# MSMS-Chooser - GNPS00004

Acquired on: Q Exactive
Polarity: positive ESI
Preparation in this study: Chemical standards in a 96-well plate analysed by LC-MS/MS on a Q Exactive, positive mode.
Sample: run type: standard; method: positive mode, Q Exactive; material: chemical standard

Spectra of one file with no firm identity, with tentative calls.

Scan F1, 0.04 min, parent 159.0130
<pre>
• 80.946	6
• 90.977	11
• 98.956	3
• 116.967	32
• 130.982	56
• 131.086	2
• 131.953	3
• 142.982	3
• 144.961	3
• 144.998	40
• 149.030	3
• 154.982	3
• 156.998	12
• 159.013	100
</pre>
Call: Reads as inorganic or metal-containing ion.

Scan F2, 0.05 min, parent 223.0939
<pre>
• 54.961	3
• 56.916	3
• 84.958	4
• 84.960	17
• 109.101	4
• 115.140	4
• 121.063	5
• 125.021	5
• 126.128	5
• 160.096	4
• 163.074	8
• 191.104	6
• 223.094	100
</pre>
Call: Best ion formula, uncertain: C10H16NaO4+.

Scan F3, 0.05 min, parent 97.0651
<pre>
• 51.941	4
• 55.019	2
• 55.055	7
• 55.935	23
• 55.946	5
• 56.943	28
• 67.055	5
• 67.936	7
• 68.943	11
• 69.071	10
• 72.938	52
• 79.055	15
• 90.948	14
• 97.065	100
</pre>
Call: Best ion formula, uncertain: C6H9O+. The call may need more than this one scan.

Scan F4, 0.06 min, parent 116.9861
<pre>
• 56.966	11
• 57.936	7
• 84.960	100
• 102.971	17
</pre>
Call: Reads as inorganic or metal-containing ion.

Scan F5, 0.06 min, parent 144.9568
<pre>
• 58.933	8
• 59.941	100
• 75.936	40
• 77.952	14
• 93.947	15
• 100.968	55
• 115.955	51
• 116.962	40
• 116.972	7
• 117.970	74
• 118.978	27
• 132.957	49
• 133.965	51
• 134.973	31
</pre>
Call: Reads as inorganic or metal-containing ion.

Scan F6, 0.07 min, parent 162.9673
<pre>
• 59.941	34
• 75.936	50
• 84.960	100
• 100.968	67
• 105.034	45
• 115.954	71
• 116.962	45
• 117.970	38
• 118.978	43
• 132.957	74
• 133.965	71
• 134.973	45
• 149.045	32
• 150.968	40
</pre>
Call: Reads as inorganic or metal-containing ion.

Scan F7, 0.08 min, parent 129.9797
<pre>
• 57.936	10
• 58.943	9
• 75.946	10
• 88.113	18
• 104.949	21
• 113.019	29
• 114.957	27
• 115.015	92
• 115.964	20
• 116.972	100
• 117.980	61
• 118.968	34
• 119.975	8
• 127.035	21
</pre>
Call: Reads as inorganic or metal-containing ion.

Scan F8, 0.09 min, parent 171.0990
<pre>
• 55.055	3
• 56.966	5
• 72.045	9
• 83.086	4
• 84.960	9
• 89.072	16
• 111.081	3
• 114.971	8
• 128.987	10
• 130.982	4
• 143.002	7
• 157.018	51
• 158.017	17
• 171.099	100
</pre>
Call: Unknown.

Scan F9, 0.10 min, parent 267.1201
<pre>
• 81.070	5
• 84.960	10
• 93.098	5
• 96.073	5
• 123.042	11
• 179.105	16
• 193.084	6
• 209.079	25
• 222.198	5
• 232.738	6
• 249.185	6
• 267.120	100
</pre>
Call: Likely formula C12H20O5 ([M+Na]+, ion C12H20NaO5+).
Annotated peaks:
81.070: C6H9+
123.042: C5H8NaO2+
179.105: C9H16NaO2+ (loss of C3H4O3)
193.084: C9H14NaO3+ (loss of C3H6O2)
209.079: C9H14NaO4+ (loss of C3H6O)
267.120: precursor

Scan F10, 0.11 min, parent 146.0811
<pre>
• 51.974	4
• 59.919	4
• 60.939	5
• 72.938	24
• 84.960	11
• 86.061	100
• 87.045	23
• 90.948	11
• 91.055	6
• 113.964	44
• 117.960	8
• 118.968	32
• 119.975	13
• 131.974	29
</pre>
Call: Likely formula C6H11NO3 ([M+H]+, ion C6H12NO3+). Some main peaks are unassigned, so the spectrum may be mixed.

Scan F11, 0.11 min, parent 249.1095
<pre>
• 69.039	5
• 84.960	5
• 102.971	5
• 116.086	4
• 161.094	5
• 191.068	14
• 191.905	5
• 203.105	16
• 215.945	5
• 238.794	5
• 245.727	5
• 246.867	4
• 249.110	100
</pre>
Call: Best ion formula, uncertain: C12H18NaO4+.

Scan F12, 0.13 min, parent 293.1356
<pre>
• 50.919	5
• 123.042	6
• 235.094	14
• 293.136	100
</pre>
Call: Composition C14H22NaO5+; not identified further.

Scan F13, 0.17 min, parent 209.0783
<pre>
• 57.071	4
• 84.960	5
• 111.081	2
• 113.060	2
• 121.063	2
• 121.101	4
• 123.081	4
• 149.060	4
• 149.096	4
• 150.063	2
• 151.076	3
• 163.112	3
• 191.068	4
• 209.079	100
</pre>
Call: Best ion formula, uncertain: C9H14NaO4+. The call may need more than this one scan.
Annotated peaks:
57.071: C4H9+
111.081: C7H11O+ (loss of C2H3NaO3)
113.060: C6H9O2+ (loss of C3H5NaO2)
121.063: C6H10NaO+ (loss of C3H4O3)
123.081: C8H11O+ (loss of CH3NaO3)
149.060: C9H9O2+ (loss of H5NaO2)
151.076: C9H11O2+ (loss of H3NaO2)
191.068: C9H12NaO3+ (loss of H2O)
209.079: precursor

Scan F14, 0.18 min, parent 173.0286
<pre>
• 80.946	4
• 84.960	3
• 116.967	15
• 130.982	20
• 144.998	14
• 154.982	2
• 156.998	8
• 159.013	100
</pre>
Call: Reads as magnesium adduct ion (MgC4H6N4ONa+).

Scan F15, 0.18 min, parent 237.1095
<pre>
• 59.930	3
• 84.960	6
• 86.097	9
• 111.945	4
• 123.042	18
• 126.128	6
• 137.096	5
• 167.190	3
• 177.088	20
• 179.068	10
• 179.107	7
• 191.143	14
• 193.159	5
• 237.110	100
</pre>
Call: Precursor loses C2H4O2 to 177.088.

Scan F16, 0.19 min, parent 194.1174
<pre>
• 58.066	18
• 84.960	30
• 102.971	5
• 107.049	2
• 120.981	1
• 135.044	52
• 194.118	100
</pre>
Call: [M]+ of C11H16NO2; best candidate, uncertain: (4-carboxyphenyl)methyl-trimethylazanium, C[N+](C)(C)Cc1ccc(C(=O)O)cc1.
Chance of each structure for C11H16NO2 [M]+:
0.53 (4-carboxyphenyl)methyl-trimethylazanium, C[N+](C)(C)Cc1ccc(C(=O)O)cc1
0.05 (3-carboxyphenyl)methyl-trimethylazanium, C[N+](C)(C)Cc1cccc(C(=O)O)c1
0.42 something else
Annotated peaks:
58.066: C3H8N+
135.044: C8H7O2+ (loss of C3H9N)
194.118: precursor

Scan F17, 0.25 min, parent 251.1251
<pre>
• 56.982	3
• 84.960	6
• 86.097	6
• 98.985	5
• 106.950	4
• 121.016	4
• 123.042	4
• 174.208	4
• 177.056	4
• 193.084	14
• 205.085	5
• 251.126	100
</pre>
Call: Precursor loses C2H6O to 205.085. Fragments with one fitting formula: 86.097 C5H12N+. Commonly read as 86.097 (leucine or isoleucine immonium), though other structures fit.

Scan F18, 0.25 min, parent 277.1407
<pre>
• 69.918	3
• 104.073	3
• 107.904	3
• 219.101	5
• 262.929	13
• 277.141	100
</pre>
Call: Best ion formula, uncertain: C14H22NaO4+.

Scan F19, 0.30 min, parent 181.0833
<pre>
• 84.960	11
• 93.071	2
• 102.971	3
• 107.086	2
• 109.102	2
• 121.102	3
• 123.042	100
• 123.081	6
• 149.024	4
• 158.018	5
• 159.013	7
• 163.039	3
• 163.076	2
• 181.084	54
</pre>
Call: Best ion formula, uncertain: C8H14NaO3+.
Chance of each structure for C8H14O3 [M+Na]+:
0.27 1-hydroxypropyl 2-methylbut-2-enoate, CC=C(C)C(=O)OC(O)CC
0.09 4-hydroxy-4-methylheptane-2,6-dione, CC(=O)CC(C)(O)CC(C)=O
0.07 1-hydroxypropyl 3-methylbut-2-enoate, CCC(O)OC(=O)C=C(C)C
0.06 6-hydroxy-6-methylheptane-2,4-dione, CC(=O)CC(=O)CC(C)(C)O
0.51 something else
Annotated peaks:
123.042: C5H8NaO2+ (loss of C3H6O)
123.081: C8H11O+ (loss of H3NaO2)
181.084: precursor
